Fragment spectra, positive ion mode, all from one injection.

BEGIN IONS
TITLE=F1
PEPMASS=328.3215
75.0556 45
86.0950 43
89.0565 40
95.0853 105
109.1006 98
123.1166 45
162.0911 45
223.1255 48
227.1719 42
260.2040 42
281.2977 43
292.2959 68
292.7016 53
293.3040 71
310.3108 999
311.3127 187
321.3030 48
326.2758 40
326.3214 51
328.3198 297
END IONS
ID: Likely formula C20H41NO2 ([M+H]+, ion C20H42NO2+). (p = 0.80). RT = 282 s.
Peak assignments: 328.3198 = C20H42NO2+ (precursor); 310.3108 = C20H40NO+ loss of H2O; 123.1166 = C9H15+; 109.1006 = C8H13+; 95.0853 = C7H11+

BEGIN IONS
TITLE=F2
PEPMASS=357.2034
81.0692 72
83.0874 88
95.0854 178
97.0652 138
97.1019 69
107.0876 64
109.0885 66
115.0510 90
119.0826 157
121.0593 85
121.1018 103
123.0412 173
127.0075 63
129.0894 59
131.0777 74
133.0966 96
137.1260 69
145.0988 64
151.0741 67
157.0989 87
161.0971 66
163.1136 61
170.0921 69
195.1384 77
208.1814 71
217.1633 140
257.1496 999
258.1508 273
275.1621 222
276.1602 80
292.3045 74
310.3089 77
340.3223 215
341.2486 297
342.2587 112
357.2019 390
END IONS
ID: Best ion formula, uncertain: C20H30NaO4+. (p = 0.80). RT = 283 s.
Peak assignments: 357.2019 = C20H30NaO4+ (precursor); 257.1496 = C15H22NaO2+; 195.1384 = C12H19O2+; 151.0741 = C9H11O2+; 123.0412 = C5H8NaO2+; 121.1018 = C9H13+; 97.1019 = C7H13+; 97.0652 = C6H9O+; 95.0854 = C7H11+; 81.0692 = C6H9+

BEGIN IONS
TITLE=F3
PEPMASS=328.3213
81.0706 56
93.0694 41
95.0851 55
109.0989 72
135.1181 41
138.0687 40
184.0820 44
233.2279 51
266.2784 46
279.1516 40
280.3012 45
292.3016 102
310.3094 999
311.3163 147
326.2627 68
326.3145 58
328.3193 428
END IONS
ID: Likely formula C20H41NO2 ([M+H]+, ion C20H42NO2+). (p = 0.76). RT = 284 s.
Peak assignments: 328.3193 = C20H42NO2+ (precursor); 310.3094 = C20H40NO+ loss of H2O; 95.0851 = C7H11+; 93.0694 = C7H9+; 81.0706 = C6H9+

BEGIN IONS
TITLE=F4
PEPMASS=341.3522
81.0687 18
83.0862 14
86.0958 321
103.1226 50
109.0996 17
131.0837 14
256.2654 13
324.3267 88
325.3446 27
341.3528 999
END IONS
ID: Likely formula C21H44N2O ([M+H]+, ion C21H45N2O+). This scan alone may not settle the call. (p = 0.75). RT = 285 s.
Peak assignments: 341.3528 = C21H45N2O+ (precursor); 324.3267 = C21H42NO+ loss of NH3; 103.1226 = C5H15N2+; 86.0958 = C5H12N+; 83.0862 = C6H11+; 81.0687 = C6H9+

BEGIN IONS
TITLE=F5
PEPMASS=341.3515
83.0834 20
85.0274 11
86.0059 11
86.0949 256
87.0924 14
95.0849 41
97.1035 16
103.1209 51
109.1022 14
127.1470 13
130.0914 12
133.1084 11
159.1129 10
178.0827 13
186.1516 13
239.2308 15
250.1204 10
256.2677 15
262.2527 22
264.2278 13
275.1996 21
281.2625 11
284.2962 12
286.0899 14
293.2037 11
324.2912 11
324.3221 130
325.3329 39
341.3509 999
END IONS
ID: Composition C21H45N2O+; not identified further. This scan alone may not settle the call. RT = 286 s

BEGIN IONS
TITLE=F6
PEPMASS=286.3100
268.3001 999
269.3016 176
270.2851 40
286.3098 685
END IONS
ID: [M+H]+ of C18H39NO; a weak lead is 1-aminooctadecan-4-ol, CCCCCCCCCCCCCCC(O)CCCN or something close to it. (p = 0.53). RT = 288 s.
Peak assignments: 286.3098 = C18H40NO+ (precursor); 268.3001 = C18H38N+ loss of H2O

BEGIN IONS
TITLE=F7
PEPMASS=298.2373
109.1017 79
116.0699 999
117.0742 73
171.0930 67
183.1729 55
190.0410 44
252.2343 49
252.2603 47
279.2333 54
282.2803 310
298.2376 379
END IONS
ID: Likely formula C17H31NO3 ([M+H]+, ion C17H32NO3+). Likely class: Carboxylic acids and derivatives. (p = 0.84). RT = 288 s.
Peak assignments: 298.2376 = C17H32NO3+ (precursor); 183.1729 = C12H23O+; 116.0699 = C5H10NO2+; 109.1017 = C8H13+

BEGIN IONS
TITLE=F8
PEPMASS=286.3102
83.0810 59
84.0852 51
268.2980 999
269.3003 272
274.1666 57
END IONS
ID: Tentatively the lipid SPB 18:0;O (C18H39NO, [M+H]+). This scan alone may not settle the call. (p = 0.60). RT = 289 s.
Peak assignments: 268.2980 = C18H38N+ loss of H2O

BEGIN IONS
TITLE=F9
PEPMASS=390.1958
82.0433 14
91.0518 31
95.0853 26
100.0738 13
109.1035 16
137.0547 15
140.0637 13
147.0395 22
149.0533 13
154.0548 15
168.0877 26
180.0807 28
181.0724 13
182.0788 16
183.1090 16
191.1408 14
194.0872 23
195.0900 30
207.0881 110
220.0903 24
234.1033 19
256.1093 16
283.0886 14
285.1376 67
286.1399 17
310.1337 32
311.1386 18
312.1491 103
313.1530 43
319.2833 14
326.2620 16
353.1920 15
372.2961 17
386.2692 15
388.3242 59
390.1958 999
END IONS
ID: Precursor loses C6H6 to 312.1491. Fragments with one fitting formula: 95.0853 C7H11+. No formula scored well. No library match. RT = 289 s

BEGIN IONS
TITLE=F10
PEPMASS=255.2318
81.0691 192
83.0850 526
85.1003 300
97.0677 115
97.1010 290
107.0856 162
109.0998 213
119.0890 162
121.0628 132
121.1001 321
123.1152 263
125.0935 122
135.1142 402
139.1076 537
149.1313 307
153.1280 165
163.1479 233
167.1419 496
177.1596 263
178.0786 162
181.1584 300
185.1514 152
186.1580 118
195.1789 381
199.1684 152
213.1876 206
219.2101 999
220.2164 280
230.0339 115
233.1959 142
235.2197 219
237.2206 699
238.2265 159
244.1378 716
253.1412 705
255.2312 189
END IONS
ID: Composition C16H31O2+; not identified further. This scan alone may not settle the call. Some main peaks are unassigned, so the spectrum may be mixed. RT = 289 s

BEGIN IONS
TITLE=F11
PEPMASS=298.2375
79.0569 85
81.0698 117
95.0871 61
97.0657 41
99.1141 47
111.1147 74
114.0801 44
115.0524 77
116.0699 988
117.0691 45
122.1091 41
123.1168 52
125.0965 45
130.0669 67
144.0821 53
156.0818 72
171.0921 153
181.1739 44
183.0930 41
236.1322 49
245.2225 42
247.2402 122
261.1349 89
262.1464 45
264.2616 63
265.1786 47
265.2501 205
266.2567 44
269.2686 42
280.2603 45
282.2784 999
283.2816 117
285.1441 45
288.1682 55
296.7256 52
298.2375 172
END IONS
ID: Likely formula C17H31NO3 ([M+H]+, ion C17H32NO3+). Some main peaks are unassigned, so the spectrum may be mixed. RT = 290 s

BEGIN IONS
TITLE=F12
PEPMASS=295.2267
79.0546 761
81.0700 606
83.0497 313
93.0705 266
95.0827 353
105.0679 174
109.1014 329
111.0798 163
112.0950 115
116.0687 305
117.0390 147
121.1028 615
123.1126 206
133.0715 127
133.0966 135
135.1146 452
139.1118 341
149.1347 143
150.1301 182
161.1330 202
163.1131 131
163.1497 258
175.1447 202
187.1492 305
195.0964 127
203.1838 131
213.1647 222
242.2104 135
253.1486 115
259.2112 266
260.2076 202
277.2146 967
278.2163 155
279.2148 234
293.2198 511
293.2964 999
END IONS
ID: Composition C18H31O3+; not identified further. Some main peaks are unassigned, so the spectrum may be mixed. RT = 290 s

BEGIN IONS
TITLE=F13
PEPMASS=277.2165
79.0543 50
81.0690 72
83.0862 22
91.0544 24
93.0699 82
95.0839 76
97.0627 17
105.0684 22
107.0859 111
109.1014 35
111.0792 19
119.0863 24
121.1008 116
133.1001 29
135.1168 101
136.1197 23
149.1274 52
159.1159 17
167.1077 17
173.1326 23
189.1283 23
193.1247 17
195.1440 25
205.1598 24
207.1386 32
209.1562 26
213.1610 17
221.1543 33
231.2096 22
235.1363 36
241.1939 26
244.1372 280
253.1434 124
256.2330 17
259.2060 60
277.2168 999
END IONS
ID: Composition C18H29O2+; not identified further. (p = 0.93). RT = 291 s.
Peak assignments: 277.2168 = C18H29O2+ (precursor); 259.2060 = C18H27O+ loss of H2O; 241.1939 = C18H25+ loss of 2 H2O; 231.2096 = C17H27+ loss of CH2O2; 221.1543 = C14H21O2+ loss of C4H8; 207.1386 = C13H19O2+ loss of C5H10; 189.1283 = C13H17O+ loss of C5H12O; 173.1326 = C13H17+; 159.1159 = C12H15+; 135.1168 = C10H15+; 133.1001 = C10H13+; 121.1008 = C9H13+; 119.0863 = C9H11+; 111.0792 = C7H11O+; 109.1014 = C8H13+; 107.0859 = C8H11+; 93.0699 = C7H9+; 91.0544 = C7H7+; 83.0862 = C6H11+; 81.0690 = C6H9+; 79.0543 = C6H7+

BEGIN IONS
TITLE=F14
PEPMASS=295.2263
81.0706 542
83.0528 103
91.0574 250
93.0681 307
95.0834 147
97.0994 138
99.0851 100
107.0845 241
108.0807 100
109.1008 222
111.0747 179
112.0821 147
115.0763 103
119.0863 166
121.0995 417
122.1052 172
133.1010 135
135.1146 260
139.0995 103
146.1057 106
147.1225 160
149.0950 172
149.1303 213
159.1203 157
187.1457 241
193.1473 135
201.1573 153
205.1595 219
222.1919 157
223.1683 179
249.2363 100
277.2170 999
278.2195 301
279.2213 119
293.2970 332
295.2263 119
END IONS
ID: Composition C18H31O3+; not identified further. Some main peaks are unassigned, so the spectrum may be mixed. RT = 291 s

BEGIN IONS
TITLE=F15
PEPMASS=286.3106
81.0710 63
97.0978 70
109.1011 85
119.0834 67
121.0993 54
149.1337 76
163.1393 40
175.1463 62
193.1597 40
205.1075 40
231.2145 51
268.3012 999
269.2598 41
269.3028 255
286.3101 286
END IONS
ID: Composition C18H40NO+; not identified further. This scan alone may not settle the call. RT = 292 s

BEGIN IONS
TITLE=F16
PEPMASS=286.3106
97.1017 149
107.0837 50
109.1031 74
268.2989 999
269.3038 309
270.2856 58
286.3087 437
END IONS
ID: Tentatively the lipid SPB 18:0;O (C18H39NO, [M+H]+). This scan alone may not settle the call. (p = 0.61). RT = 293 s.
Peak assignments: 286.3087 = C18H40NO+ (precursor); 268.2989 = C18H38N+ loss of H2O; 97.1017 = C7H13+

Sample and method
Organism or sample type: Homo sapiens
MS platform: maXis
Material: feces
Clinical group: healthy
Method: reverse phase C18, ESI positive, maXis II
Extract: methanol-water (1:1)
Project: twin study
Accession: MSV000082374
